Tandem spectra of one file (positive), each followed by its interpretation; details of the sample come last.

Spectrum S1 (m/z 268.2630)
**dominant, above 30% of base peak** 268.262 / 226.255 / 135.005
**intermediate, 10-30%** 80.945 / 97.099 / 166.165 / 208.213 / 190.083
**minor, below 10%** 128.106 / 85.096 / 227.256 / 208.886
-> Tentative composition C17H34NO+. This scan alone may not settle the call. Some main peaks are unassigned, so the spectrum may be mixed. Retention time: 856 s.

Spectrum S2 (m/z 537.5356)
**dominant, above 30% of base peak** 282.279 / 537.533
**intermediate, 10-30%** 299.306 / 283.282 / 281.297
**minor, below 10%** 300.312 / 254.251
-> Tentatively N-[2-(hexadecanoylamino)ethyl]hexadecanamide, CCCCCCCCCCCCCCCC(=O)NCCNC(=O)CCCCCCCCCCCCCCC or a related isomer (C34H68N2O2, [M+H]+). This scan alone may not settle the call. Confidence 0.62. Retention time: 857 s.
Assigned peaks: 282.279 C18H36NO+; 299.306 C18H39N2O+; 537.533 precursor
Chance of each structure for C34H68N2O2 [M+H]+: N-[2-(hexadecanoylamino)ethyl]hexadecanamide, CCCCCCCCCCCCCCCC(=O)NCCNC(=O)CCCCCCCCCCCCCCC, p=62%; not listed, p=38%

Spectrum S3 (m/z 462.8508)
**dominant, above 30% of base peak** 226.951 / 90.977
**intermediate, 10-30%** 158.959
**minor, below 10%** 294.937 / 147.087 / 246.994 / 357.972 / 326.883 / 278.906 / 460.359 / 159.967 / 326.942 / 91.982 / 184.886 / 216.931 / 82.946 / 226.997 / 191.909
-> Likely inorganic or metal-containing ion. Confidence 0.65. Retention time: 857 s.

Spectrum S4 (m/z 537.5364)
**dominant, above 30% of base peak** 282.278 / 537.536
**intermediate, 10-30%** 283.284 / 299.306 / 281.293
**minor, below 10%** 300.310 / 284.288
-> Tentatively N-[2-(hexadecanoylamino)ethyl]hexadecanamide, CCCCCCCCCCCCCCCC(=O)NCCNC(=O)CCCCCCCCCCCCCCC or a related isomer (C34H68N2O2, [M+H]+). Class: Fatty Acyls. Confidence 0.68. Retention time: 858 s.
Assigned peaks: 281.293 C18H37N2+; 282.278 C18H36NO+; 299.306 C18H39N2O+; 537.536 precursor
Chance of each structure for C34H68N2O2 [M+H]+: N-[2-(hexadecanoylamino)ethyl]hexadecanamide, CCCCCCCCCCCCCCCC(=O)NCCNC(=O)CCCCCCCCCCCCCCC, p=68%; not listed, p=32%

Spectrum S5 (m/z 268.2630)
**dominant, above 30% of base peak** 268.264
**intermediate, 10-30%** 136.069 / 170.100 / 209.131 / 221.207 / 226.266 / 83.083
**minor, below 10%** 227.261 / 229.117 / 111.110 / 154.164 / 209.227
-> Tentative composition C17H34NO+. This scan alone may not settle the call. Retention time: 858 s.

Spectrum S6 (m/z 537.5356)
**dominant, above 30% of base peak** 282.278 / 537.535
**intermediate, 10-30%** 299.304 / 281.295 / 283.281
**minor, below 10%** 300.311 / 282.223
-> Tentatively N-[2-(hexadecanoylamino)ethyl]hexadecanamide, CCCCCCCCCCCCCCCC(=O)NCCNC(=O)CCCCCCCCCCCCCCC or a related isomer (C34H68N2O2, [M+H]+). Confidence 0.68. Retention time: 859 s.
Assigned peaks: 281.295 C18H37N2+; 282.278 C18H36NO+; 299.304 C18H39N2O+; 537.535 precursor
Chance of each structure for C34H68N2O2 [M+H]+: N-[2-(hexadecanoylamino)ethyl]hexadecanamide, CCCCCCCCCCCCCCCC(=O)NCCNC(=O)CCCCCCCCCCCCCCC, p=68%; not listed, p=32%

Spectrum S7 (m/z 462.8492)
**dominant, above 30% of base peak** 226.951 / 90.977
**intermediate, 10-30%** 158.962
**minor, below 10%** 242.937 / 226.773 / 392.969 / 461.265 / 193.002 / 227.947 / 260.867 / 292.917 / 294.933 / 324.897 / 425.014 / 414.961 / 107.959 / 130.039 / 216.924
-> Likely inorganic or metal-containing ion. Confidence 0.65. Retention time: 863 s.

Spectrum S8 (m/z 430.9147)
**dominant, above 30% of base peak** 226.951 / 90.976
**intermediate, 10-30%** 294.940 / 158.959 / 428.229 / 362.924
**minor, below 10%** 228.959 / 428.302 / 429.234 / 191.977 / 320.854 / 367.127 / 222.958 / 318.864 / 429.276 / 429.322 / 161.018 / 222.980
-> Likely inorganic or metal-containing ion. Confidence 0.80. Retention time: 864 s.

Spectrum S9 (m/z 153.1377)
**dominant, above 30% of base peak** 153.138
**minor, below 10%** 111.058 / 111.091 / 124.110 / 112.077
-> Tentative composition C9H17N2+. This scan alone may not settle the call. Retention time: 865 s.

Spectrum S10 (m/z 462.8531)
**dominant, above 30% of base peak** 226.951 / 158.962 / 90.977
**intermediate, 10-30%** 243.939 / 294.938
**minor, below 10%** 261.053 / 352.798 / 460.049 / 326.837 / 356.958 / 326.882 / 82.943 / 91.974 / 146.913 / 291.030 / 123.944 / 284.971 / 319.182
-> Likely inorganic or metal-containing ion. Confidence 0.80. Retention time: 865 s.

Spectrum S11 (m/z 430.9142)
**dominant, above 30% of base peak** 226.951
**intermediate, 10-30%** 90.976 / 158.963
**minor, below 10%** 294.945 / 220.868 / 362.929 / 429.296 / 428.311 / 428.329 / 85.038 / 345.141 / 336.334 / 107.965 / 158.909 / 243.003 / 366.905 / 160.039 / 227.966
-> Likely inorganic or metal-containing ion. Confidence 0.80. Retention time: 866 s.

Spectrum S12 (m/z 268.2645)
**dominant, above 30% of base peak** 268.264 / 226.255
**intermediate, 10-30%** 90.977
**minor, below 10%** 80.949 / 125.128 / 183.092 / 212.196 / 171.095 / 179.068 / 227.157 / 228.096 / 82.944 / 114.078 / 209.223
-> Composition C17H34NO+; not identified further. This scan alone may not settle the call. Retention time: 866 s.

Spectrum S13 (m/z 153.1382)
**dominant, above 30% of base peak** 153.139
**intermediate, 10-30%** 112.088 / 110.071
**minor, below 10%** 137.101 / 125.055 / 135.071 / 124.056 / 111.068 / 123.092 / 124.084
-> Tentative composition C9H17N2+. Retention time: 866 s.

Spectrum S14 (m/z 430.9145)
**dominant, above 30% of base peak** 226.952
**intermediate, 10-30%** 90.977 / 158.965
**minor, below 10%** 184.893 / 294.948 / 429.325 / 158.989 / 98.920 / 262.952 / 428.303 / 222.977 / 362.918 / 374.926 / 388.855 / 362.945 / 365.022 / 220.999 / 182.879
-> Likely inorganic or metal-containing ion. Confidence 0.80. Retention time: 867 s.

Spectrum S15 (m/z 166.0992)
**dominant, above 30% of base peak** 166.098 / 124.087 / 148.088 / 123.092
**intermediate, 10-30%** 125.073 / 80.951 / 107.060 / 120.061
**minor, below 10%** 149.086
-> Mass differences fit H2O to 148.088, HNCO to 123.092. Fragments with one fitting formula: 123.092 C7H11N2+. Retention time: 867 s.

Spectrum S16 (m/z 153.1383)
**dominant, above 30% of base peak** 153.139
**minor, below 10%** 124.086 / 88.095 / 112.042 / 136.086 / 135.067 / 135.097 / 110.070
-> Tentative composition C9H17N2+. This scan alone may not settle the call. Retention time: 867 s.

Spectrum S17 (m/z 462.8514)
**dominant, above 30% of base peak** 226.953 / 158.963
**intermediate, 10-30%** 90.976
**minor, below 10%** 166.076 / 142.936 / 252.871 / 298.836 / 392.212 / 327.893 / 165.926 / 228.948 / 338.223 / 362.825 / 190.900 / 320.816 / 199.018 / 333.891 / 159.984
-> Likely inorganic or metal-containing ion. Confidence 0.80. Retention time: 869 s.

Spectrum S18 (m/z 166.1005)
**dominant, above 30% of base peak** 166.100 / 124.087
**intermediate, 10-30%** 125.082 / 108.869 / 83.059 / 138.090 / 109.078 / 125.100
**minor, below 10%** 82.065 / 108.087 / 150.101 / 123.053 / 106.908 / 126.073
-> Unassigned. Retention time: 870 s.

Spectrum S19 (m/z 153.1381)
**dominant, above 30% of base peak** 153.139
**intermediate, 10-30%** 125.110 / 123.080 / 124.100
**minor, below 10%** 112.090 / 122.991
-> Composition C9H17N2+; not identified further. Retention time: 870 s.

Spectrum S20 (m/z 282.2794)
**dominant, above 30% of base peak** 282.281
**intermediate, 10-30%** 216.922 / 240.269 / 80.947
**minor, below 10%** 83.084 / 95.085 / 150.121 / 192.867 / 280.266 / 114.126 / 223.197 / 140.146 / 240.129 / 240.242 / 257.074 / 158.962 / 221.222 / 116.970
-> Mass differences fit C2H2O to 240.269. Fragments with one fitting formula: 95.085 C7H11+. Retention time: 871 s.

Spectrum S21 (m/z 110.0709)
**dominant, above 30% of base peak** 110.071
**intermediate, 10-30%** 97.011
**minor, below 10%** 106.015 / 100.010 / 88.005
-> Likely formula C5H7N3 ([M+H]+, ion C5H8N3+). Retention time: 872 s.

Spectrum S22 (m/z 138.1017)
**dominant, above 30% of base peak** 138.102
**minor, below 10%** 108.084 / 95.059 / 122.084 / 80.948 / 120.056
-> Tentative composition C7H12N3+. This scan alone may not settle the call. Retention time: 872 s.

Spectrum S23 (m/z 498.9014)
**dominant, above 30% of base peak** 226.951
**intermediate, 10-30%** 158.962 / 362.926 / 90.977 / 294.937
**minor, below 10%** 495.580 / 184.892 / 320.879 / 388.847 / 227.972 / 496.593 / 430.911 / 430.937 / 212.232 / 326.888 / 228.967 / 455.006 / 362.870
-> Likely inorganic or metal-containing ion. Confidence 0.65. Retention time: 872 s.

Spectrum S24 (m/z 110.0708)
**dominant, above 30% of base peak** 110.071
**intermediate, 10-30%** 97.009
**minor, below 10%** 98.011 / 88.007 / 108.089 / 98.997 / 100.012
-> Composition C5H8N3+; not identified further. This scan alone may not settle the call. Retention time: 873 s.

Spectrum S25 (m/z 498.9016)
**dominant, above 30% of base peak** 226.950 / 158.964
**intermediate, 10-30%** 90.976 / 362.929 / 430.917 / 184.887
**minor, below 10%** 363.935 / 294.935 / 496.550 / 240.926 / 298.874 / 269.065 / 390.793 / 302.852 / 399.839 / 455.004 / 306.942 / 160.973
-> Likely inorganic or metal-containing ion. Confidence 0.80. Retention time: 874 s.

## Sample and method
Sample origin: Citrus sinensis
MS platform: maXis 4G
Preparation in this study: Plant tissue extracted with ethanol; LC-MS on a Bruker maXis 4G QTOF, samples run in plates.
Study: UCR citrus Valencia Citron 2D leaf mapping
